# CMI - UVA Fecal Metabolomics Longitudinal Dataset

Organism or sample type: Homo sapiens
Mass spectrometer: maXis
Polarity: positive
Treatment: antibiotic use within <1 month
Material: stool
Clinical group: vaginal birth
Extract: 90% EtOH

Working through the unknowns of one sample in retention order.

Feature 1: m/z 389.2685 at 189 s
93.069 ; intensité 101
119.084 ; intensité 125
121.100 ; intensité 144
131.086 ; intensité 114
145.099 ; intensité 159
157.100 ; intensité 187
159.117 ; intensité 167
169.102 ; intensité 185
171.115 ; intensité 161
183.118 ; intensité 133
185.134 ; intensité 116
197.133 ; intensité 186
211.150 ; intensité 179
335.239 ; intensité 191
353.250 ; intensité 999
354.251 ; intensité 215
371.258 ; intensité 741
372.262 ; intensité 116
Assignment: The ion is C24H37O4+. A better scan would help confirm this.

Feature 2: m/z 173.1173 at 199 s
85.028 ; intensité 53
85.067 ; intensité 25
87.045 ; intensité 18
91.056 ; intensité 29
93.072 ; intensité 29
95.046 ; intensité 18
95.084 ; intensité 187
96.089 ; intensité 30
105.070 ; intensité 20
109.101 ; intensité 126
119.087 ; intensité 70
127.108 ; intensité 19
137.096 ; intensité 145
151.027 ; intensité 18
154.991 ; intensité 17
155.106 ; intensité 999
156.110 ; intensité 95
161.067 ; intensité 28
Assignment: Likely formula C9H16O3 ([M+H]+, ion C9H17O3+). A better scan would help confirm this.
Peaks: 85.028 = C4H5O2+ (C5H12O lost); 109.101 = C8H13+ (CH2O2 + H2O lost); 137.096 = C9H13O+ (2 H2O lost); 155.106 = C9H15O2+ (H2O lost)

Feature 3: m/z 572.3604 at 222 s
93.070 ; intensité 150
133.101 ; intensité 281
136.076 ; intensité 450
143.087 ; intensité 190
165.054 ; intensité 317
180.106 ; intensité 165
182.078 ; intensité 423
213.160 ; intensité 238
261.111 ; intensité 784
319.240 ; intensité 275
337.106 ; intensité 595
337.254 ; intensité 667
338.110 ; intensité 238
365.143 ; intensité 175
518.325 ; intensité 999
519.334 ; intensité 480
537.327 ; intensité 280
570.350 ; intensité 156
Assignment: [M+H]+ of C33H49NO7; a weak lead is Tyr-CA, CC(CCC(=O)NC(Cc1ccc(O)cc1)C(=O)O)C1CCC2C3C(O)CC4CC(O)CCC4(C)C3CC(O)C12C or something close to it.

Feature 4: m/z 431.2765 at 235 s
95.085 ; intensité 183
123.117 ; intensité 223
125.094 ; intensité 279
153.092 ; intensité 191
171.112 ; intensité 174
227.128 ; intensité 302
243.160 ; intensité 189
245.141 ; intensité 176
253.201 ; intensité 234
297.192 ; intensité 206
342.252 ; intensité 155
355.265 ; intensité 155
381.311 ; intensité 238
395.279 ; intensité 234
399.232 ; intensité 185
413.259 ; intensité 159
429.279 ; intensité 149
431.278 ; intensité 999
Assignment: Best ion formula, uncertain: C24H40NaO5+. A better scan would help confirm this.

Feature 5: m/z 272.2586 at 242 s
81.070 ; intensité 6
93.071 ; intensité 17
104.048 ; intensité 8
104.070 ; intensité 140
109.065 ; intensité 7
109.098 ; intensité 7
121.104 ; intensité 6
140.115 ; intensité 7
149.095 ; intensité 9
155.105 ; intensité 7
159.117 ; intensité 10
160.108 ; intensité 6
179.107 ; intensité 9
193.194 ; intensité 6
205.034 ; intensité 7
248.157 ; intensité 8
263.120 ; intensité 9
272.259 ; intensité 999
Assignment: Likely formula C16H33NO2 ([M+H]+, ion C16H34NO2+). Likely class: Carboxylic acids and derivatives.
Structure candidates for C16H33NO2 [M+H]+, most likely first: 2-(Dodecyldimethylammonio)acetate, CCCCCCCCCCCC[N+](C)(C)CC(=O)[O-], p=0.10; other, p=0.90
Peaks: 81.070 = C6H9+; 93.071 = C7H9+; 104.070 = C4H10NO2+; 109.065 = C7H9O+; 272.259 = precursor

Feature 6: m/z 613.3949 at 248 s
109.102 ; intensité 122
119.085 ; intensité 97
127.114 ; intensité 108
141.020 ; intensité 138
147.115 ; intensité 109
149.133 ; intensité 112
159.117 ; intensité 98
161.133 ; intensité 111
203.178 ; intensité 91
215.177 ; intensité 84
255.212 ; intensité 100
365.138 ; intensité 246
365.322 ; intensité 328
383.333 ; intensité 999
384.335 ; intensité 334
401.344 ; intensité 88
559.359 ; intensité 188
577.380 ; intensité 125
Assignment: The ion is C33H57O10+. A better scan would help confirm this.

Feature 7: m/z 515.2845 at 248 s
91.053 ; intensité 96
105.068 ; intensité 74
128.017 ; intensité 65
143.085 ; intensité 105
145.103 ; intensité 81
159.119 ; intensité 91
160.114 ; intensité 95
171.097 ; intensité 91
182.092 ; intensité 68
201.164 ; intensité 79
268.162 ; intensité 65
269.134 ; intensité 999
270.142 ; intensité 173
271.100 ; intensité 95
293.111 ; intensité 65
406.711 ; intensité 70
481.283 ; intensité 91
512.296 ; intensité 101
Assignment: Low-mass fragments fit 143.085 C11H11+. No confident formula. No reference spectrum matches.

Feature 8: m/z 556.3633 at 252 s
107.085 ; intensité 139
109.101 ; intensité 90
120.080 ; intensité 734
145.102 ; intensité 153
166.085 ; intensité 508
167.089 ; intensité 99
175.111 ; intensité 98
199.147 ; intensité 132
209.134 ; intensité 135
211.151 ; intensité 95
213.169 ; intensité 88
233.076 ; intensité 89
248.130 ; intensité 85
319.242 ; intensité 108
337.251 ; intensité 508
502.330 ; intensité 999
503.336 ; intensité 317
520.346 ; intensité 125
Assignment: Likely Phe-CA, CC(CCC(=O)NC(Cc1ccccc1)C(=O)O)C1CCC2C3C(O)CC4CC(O)CCC4(C)C3CC(O)C12C (C33H49NO6, [M+H]+). Likely class: Steroids and steroid derivatives.
Structure candidates for C33H49NO6 [M+H]+, most likely first: Phe-CA, CC(CCC(=O)NC(Cc1ccccc1)C(=O)O)C1CCC2C3C(O)CC4CC(O)CCC4(C)C3CC(O)C12C, p=0.78; other, p=0.22
Peaks: 107.085 = C8H11+; 109.101 = C8H13+; 120.080 = C8H10N+ phenylalanine immonium; 166.085 = C9H12NO2+; 175.111 = C12H15O+; 319.242 = C24H31+; 337.251 = C24H33O+; 502.330 = C33H44NO3+ (3 H2O lost); 503.336 = C30H47O6+ (C3H3N lost)

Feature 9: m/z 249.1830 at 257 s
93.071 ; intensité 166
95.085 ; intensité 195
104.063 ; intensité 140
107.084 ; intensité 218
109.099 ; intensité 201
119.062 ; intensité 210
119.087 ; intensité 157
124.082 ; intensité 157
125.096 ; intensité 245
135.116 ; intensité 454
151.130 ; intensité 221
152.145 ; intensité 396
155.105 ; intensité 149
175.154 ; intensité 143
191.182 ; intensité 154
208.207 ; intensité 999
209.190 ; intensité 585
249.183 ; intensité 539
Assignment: Low-mass fragments fit 135.116 C10H15+, 125.096 C8H13O+, 95.085 C7H11+. No confident formula. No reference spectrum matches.

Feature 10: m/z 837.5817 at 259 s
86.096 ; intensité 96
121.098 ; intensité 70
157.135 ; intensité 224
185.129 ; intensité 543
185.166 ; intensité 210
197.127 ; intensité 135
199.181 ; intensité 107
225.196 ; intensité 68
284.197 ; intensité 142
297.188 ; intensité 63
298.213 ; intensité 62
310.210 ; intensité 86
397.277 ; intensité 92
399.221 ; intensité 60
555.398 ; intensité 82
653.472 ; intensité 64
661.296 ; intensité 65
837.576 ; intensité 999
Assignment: Low-mass fragments fit 86.096 C5H12N+. Commonly read as 86.096 (leucine or isoleucine immonium), though other structures fit. No confident formula. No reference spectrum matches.

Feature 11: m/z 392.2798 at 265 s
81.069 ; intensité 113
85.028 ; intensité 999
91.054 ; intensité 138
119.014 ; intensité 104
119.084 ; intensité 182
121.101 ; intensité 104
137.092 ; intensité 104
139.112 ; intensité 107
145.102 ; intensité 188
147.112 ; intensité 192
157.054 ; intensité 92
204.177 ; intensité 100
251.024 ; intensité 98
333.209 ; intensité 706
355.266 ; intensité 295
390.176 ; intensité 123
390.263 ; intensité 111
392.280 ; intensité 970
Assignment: Best ion formula, uncertain: C23H38NO4+.

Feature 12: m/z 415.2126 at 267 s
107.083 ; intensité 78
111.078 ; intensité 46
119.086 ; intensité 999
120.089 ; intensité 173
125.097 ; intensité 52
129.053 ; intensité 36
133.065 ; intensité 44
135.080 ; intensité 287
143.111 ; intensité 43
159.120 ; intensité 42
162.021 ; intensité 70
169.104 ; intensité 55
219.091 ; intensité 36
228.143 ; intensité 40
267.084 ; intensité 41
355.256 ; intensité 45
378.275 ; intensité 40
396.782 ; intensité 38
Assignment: Best ion formula, uncertain: C24H31O6+.
Peaks: 119.086 = C9H11+; 133.065 = C9H9O+; 135.080 = C9H11O+

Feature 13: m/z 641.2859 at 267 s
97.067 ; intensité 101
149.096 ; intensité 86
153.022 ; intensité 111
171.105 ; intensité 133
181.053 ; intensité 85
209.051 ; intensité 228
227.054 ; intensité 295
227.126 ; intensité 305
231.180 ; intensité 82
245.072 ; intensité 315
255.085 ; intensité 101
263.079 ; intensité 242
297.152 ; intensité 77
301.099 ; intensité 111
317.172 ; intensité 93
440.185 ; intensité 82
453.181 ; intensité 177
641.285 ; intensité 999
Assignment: Low-mass fragments fit 149.096 C10H13O+. No confident formula. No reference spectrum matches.

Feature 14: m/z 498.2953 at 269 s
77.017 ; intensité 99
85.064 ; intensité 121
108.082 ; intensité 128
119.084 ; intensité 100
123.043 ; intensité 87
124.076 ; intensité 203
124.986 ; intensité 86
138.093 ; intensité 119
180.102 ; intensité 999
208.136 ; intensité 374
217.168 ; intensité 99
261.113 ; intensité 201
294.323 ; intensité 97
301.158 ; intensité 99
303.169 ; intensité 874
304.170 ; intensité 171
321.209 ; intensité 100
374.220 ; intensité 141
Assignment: Low-mass fragments fit 124.076 C7H10NO+. No confident formula. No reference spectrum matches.

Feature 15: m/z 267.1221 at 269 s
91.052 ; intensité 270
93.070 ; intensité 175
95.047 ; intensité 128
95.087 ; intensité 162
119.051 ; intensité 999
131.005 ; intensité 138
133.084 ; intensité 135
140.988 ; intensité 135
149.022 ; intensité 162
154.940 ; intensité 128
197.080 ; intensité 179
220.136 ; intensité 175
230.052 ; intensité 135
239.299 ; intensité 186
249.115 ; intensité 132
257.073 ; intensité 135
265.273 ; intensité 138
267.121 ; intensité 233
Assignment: Low-mass fragments fit 93.070 C7H9+. No confident formula. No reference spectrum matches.
